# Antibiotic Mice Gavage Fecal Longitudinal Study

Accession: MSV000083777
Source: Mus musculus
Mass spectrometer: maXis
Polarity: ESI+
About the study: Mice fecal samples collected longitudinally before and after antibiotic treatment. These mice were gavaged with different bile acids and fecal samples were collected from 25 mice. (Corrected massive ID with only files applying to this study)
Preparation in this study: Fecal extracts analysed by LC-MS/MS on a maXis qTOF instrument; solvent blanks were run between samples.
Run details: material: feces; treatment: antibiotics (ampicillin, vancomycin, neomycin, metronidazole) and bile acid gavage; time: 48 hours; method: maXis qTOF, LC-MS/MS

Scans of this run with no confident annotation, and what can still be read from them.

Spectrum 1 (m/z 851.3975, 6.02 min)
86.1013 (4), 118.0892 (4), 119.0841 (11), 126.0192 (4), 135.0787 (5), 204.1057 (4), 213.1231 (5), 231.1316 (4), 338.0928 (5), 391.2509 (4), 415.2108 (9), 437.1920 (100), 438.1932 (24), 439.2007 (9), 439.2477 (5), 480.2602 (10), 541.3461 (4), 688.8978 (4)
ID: Tentative composition C48H60NaO12+. This scan alone may not settle the call. (p = 0.77).
Assigned peaks: 213.1231 C13H18NaO+; 415.2108 C24H31O6+; 439.2007 C31H28NaO+; 439.2477 C27H35O5+; 480.2602 C31H37NaO3+•

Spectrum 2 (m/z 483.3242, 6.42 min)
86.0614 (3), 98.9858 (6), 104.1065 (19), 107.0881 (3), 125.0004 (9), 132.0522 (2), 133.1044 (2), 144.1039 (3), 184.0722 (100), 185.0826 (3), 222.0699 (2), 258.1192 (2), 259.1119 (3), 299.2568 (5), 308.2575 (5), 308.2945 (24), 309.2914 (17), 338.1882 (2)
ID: By mass alone: 104.1065 C5H14NO+. Ranked ion formulas (unconfirmed): C26H47N2O4S+ 0.10. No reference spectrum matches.

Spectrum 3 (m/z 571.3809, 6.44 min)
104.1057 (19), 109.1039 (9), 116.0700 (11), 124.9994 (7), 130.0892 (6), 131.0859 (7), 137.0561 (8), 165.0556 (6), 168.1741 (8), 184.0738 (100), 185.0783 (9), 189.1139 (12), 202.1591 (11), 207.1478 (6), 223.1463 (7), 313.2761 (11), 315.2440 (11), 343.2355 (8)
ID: By mass alone: 168.1741 C11H22N+, 131.0859 C10H11+, 116.0700 C5H10NO2+. No confident formula. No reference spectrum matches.

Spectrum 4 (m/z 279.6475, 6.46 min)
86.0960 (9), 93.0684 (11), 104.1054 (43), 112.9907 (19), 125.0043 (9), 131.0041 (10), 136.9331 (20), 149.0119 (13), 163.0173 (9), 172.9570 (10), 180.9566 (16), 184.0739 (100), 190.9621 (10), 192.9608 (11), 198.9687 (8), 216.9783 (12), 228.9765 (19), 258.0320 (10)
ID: No confident formula. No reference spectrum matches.

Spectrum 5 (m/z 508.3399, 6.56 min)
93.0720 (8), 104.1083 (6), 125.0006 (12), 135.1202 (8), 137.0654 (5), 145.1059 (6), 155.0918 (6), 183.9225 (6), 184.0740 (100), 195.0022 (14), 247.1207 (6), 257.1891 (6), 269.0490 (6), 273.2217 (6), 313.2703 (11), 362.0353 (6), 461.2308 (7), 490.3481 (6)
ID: Probably LPC 17:1, C25H50NO7P, as [M+H]+. (p = 0.74).
Assigned peaks: 257.1891 C18H25O+; 273.2217 C19H29O+

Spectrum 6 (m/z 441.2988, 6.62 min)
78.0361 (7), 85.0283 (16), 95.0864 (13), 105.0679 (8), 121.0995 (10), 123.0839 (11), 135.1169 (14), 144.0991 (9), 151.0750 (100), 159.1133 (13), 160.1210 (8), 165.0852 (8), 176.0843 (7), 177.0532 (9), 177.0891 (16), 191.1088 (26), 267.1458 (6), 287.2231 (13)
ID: Tentative composition C28H41O4+. (p = 0.88).
Candidates for C28H40O4 [M+H]+, with the chance of each: 13'-carboxy-gamma-tocotrienol, CC(=CCCC(C)=CCCC1(C)CCc2cc(O)c(C)c(C)c2O1)CCC=C(C)C(=O)O: 0.14; CC(=CCCC(C)=CCCC1(C)CCc2c(C)c(O)cc(C)c2O1)CCC=C(C)C(=O)O: 0.06; something else: 0.80
Assigned peaks: 85.0283 C4H5O2+; 135.1169 C10H15+; 151.0750 C9H11O2+; 177.0532 C10H9O3+

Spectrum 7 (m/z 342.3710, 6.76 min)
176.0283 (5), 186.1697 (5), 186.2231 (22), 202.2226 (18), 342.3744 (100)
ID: Tentative composition C22H48NO+. This scan alone may not settle the call.

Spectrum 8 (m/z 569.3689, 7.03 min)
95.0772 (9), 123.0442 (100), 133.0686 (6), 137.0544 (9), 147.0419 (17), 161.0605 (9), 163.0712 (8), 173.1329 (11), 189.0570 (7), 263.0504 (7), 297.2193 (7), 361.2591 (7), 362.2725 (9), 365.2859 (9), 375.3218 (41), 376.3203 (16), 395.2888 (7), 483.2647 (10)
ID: Ion C31H53O9+, likely [M+H]+ of C31H52O9; structure open. This scan alone may not settle the call. (p = 0.87).
Assigned peaks: 123.0442 C7H7O2+; 173.1329 C13H17+; 297.2193 C21H29O+; 361.2591 C19H37O6+

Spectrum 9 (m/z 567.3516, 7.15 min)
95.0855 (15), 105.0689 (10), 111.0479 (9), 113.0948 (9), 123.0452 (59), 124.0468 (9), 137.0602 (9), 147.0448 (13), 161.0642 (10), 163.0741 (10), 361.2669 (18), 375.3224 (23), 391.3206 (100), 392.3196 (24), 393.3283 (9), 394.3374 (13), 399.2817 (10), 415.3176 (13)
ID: Tentative composition C31H51O9+. This scan alone may not settle the call. (p = 0.82).
Assigned peaks: 95.0855 C7H11+; 105.0689 C8H9+; 113.0948 C7H13O+; 137.0602 C8H9O2+; 163.0741 C10H11O2+; 375.3224 C25H43O2+; 391.3206 C25H43O3+; 415.3176 C27H43O3+

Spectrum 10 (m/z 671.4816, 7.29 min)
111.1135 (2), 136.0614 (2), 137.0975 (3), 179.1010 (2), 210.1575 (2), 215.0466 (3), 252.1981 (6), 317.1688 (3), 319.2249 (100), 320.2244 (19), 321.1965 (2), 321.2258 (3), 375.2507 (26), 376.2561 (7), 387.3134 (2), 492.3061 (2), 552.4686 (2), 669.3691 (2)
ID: Tentative composition C39H68NaO7+.

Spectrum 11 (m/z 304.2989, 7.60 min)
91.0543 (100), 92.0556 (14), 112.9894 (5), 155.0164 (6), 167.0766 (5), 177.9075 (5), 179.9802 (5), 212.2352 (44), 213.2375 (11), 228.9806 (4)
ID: Likely Benzododecinium, CCCCCCCCCCCC[N+](C)(C)Cc1ccccc1 or a close isomer (C21H38N, [M]+). Likely class: Benzene and substituted derivatives. This scan alone may not settle the call. (p = 0.89).
Candidates for C21H38N [M]+, with the chance of each: Benzododecinium, CCCCCCCCCCCC[N+](C)(C)Cc1ccccc1: 0.89; something else: 0.11
Assigned peaks: 91.0543 C7H7+

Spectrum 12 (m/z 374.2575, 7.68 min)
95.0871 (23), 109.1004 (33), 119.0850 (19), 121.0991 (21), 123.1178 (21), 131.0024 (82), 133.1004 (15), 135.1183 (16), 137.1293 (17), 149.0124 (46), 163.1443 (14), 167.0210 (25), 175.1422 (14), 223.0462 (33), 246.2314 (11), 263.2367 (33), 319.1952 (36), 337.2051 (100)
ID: By mass alone: 133.1004 C10H13+, 119.0850 C9H11+, 109.1004 C8H13+. No confident formula. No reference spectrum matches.

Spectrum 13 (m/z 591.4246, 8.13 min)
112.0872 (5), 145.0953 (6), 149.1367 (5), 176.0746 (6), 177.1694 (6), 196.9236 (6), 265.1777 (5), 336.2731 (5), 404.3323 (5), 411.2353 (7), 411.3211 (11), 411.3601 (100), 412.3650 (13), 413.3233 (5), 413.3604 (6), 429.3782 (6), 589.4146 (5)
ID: Tentative composition C35H59O7+. (p = 0.90).
Candidates for C35H58O7 [M+H]+, with the chance of each: CCC(CCC(C)C1CCC2C3C(=O)C=C4CC(OC5OC(CO)C(O)C(O)C5O)CCC4(C)C3CCC12C)C(C)C: 0.10; something else: 0.90
Assigned peaks: 265.1777 C16H25O3+; 411.2353 C22H35O7+; 411.3601 C29H47O+; 413.3233 C24H45O5+; 413.3604 C25H49O4+

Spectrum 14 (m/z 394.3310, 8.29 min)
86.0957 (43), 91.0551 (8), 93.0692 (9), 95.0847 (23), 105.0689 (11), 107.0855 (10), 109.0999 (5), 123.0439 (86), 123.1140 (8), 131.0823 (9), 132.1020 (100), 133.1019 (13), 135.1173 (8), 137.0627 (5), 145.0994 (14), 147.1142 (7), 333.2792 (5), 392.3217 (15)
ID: Probably FA 18:2 amide of leucine, C24H43NO3, as [M+H]+. (p = 0.74).
Assigned peaks: 86.0957 C5H12N+; 93.0692 C7H9+; 95.0847 C7H11+; 105.0689 C8H9+; 107.0855 C8H11+; 109.0999 C8H13+; 123.0439 C7H7O2+; 132.1020 C6H14NO2+; 135.1173 C10H15+; 333.2792 C22H37O2+ (C2H7NO lost)

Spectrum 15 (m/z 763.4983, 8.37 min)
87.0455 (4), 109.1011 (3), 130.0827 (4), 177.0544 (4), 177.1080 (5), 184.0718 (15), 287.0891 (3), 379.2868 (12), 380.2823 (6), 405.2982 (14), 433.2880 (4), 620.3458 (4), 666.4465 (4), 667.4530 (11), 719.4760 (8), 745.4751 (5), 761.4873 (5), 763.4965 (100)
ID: By mass alone: 109.1011 C8H13+. No confident formula. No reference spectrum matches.

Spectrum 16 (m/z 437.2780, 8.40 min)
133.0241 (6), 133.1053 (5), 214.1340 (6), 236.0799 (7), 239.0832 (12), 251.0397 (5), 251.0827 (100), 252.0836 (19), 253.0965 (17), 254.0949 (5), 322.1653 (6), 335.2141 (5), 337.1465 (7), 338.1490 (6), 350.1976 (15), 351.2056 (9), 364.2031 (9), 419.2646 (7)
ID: Tentative composition C27H37N2O3+. This scan alone may not settle the call.

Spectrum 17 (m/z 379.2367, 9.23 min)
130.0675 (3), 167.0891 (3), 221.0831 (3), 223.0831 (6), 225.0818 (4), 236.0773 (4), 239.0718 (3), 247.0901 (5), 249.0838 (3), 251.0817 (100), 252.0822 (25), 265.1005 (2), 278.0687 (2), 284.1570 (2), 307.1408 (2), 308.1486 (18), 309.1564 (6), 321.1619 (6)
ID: Tentatively 1,4-bis(pentylamino)anthracene-9,10-dione, CCCCCNc1ccc(NCCCCC)c2c1C(=O)c1ccccc1C2=O or a related isomer (C24H30N2O2, [M+H]+). Likely class: Anthracenes. This scan alone may not settle the call. (p = 0.51).
Candidates for C24H30N2O2 [M+H]+, with the chance of each: 1,4-bis(pentylamino)anthracene-9,10-dione, CCCCCNc1ccc(NCCCCC)c2c1C(=O)c1ccccc1C2=O: 0.36; 1,5-bis(pentylamino)anthracene-9,10-dione, CCCCCNc1cccc2c1C(=O)c1cccc(NCCCCC)c1C2=O: 0.04; something else: 0.60
Assigned peaks: 251.0817 C15H11N2O2+

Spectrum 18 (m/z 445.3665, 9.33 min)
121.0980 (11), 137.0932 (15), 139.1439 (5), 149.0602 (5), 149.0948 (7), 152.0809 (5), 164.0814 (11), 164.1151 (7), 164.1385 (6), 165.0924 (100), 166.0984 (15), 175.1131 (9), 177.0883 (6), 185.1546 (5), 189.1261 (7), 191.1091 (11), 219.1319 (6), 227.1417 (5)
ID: Ion formula C29H49O3+; adduct and structure open. This scan alone may not settle the call.

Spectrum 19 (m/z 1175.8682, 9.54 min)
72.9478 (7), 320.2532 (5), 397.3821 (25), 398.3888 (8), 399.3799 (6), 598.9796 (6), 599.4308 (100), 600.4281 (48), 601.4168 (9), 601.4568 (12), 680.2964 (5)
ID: Tentative composition C70H120NaO12+. Some main peaks are unassigned, so the spectrum may be mixed.

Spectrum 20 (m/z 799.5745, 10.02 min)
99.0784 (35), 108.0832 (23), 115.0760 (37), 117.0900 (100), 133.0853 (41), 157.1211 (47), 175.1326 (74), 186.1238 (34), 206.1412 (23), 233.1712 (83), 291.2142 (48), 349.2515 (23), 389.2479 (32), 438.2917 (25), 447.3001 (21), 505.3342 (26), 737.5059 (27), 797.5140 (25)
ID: By mass alone: 115.0760 C6H11O2+. No confident formula. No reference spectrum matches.

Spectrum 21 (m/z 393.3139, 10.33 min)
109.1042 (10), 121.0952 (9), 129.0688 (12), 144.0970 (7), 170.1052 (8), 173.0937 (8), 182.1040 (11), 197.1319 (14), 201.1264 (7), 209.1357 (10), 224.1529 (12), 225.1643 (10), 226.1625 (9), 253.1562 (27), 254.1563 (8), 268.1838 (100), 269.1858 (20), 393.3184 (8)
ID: Tentative composition C28H41O+. This scan alone may not settle the call.

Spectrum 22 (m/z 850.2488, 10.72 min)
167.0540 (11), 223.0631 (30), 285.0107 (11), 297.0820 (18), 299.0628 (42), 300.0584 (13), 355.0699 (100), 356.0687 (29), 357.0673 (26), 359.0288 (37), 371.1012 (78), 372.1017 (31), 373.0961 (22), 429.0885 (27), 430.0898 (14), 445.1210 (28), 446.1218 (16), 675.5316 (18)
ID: Reads as siloxane background ion. (p = 0.95)
